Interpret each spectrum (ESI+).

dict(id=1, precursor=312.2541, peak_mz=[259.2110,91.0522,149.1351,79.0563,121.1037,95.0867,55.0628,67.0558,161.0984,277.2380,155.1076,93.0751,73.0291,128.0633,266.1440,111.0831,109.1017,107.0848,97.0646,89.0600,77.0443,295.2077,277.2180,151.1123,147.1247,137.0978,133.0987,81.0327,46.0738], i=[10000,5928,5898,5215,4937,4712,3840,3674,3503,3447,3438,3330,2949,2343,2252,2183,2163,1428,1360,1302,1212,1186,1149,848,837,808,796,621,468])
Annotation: Precursor loses H2O + NH3 to 277.2180. Ion formula C18H34NO3+; adduct and structure open. Some main peaks are unassigned, so the spectrum may be mixed. Observed at 290 s.

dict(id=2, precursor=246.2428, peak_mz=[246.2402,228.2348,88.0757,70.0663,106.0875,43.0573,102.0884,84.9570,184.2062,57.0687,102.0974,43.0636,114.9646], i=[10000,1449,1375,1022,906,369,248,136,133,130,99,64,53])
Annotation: Small ions: 106.0875 C4H12NO2+, 88.0757 C4H10NO+. Observed at 290 s.

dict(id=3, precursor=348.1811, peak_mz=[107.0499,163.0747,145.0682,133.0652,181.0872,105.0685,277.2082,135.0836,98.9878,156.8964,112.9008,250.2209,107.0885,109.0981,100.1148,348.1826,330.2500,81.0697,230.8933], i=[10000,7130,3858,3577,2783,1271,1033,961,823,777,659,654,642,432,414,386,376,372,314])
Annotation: C19H26NO5+; most likely C19H22O5 as [M+NH4]+. No structure assigned. This scan alone may not settle the call. Observed at 271 s.
Ranked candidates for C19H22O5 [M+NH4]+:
OCC(O)COc1ccc(Cc2ccc(OCC3CO3)cc2)cc1 0.19
not listed 0.81

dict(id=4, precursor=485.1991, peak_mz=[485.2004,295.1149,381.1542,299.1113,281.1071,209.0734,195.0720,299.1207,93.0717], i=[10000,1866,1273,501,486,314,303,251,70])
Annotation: C21H34NaO11+; most likely C21H34O11 as [M+Na]+. No structure assigned. This scan alone may not settle the call. Observed at 281 s.
Ranked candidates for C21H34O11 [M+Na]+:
COC(=O)CC(C)OC(=O)CC(C)OC(=O)CC(C)OC(=O)CC(C)OC(=O)CC(C)O (in silico) 0.21
not listed 0.79

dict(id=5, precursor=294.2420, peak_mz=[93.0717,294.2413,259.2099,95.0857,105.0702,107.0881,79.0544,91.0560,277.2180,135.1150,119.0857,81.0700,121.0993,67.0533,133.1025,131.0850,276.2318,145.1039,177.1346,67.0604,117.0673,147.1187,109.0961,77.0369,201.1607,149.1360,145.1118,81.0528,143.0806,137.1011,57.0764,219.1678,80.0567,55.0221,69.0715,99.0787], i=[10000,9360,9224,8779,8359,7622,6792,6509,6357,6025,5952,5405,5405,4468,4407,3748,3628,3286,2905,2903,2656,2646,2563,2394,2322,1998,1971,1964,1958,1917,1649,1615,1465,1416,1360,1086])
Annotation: Precursor loses H2O to 276.2318. Ion formula C18H32NO2+; adduct and structure open. Some main peaks are unassigned, so the spectrum may be mixed. Observed at 279 s.

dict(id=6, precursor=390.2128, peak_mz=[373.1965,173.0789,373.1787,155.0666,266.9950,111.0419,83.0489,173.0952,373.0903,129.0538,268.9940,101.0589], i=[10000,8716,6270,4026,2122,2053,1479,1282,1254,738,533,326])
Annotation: Ion formula C18H32NO8+; adduct and structure open. This scan alone may not settle the call. Some main peaks are unassigned, so the spectrum may be mixed. Observed at 282 s.

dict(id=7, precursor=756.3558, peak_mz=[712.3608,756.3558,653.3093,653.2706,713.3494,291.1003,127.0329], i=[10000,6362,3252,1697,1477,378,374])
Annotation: Precursor loses HNCO to 713.3494. Formula candidates: C47H50NO8+ (score 0.12, explains 93%). Observed at 280 s.

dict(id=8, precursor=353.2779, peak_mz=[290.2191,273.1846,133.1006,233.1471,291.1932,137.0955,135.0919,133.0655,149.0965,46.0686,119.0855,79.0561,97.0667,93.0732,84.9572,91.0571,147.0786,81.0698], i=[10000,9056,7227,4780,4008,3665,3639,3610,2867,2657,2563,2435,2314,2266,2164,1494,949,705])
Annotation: Small ions: 135.0919 C8H11N2+, 119.0855 C9H11+, 81.0698 C6H9+. Observed at 284 s.

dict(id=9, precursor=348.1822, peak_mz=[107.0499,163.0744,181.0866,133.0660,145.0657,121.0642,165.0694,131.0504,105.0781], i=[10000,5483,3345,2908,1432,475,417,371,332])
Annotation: [M+NH4]+ of C19H22O5; best candidate, uncertain: OCC(O)COc1ccc(Cc2ccc(OCC3CO3)cc2)cc1. Observed at 275 s.
Ranked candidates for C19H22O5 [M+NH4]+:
OCC(O)COc1ccc(Cc2ccc(OCC3CO3)cc2)cc1 0.61
not listed 0.39

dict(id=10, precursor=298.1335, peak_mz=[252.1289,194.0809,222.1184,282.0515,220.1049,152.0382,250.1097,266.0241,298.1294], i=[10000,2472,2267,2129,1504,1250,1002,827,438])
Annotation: Precursor loses CH2O2 to 252.1289. Observed at 276 s.

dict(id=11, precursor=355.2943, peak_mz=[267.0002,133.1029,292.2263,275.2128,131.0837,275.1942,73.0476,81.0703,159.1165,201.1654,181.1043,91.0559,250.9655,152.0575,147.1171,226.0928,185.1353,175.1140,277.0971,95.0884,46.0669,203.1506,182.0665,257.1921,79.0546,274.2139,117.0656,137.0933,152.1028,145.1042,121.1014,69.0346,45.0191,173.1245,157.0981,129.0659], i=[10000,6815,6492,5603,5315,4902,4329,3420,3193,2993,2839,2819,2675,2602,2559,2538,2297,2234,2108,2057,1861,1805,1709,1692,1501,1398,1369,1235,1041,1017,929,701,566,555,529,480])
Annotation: Small ions: 147.1171 C11H15+, 121.1014 C9H13+, 117.0656 C4H9N2O2+, 81.0703 C6H9+, 79.0546 C6H7+. Observed at 273 s.

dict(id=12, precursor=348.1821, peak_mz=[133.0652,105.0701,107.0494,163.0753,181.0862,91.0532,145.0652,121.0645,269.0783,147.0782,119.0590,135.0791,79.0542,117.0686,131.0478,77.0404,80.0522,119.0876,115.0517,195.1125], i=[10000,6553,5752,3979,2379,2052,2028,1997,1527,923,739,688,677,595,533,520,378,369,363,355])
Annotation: Fragments: 163.0753 C10H11O2+, 133.0652 C9H9O+, 107.0494 C7H7O+, 105.0701 C8H9+. C19H26NO5+; most likely C19H22O5 as [M+NH4]+. No structure assigned. Observed at 288 s.
Ranked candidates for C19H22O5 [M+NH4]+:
OCC(O)COc1ccc(Cc2ccc(OCC3CO3)cc2)cc1 0.18
OCC(O)COc1ccccc1Cc1ccccc1OCC1CO1 0.06
OCC(O)COc1ccccc1Cc1ccc(OCC2CO2)cc1 0.05
not listed 0.71

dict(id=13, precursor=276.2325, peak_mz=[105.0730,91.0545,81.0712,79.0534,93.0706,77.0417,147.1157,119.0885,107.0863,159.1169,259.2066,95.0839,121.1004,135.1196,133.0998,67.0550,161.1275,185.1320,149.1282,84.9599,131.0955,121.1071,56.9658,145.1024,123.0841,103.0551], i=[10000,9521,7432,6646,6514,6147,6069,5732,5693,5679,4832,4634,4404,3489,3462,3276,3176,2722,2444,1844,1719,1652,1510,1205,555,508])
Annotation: Precursor loses NH3 to 259.2066. Ion formula C18H30NO+; adduct and structure open. This scan alone may not settle the call. Observed at 279 s.

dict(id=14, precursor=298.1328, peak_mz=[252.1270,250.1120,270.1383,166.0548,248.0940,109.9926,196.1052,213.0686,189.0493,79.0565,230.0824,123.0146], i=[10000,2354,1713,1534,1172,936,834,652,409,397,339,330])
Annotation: Precursor loses CO to 270.1383, CH2O2 to 252.1270. Observed at 280 s.

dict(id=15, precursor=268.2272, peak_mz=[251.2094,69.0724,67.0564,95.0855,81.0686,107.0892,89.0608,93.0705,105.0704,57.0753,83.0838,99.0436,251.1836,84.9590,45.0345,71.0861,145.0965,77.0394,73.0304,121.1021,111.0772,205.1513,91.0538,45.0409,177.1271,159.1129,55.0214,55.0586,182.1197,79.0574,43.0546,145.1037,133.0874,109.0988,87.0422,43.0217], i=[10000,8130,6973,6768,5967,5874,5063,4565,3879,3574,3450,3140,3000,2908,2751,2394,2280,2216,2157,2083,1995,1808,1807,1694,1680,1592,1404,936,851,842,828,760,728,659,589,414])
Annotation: Best ion formula, uncertain: C16H30NO2+. Some main peaks are unassigned, so the spectrum may be mixed. Observed at 283 s.

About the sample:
Source given for the study: unidentified soil organisms
Instrument: TripleTOF 5600
Sample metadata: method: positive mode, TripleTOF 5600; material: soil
Data set: Nitrogen deposition soil samples
Keywords: untargeted soil metabolomics
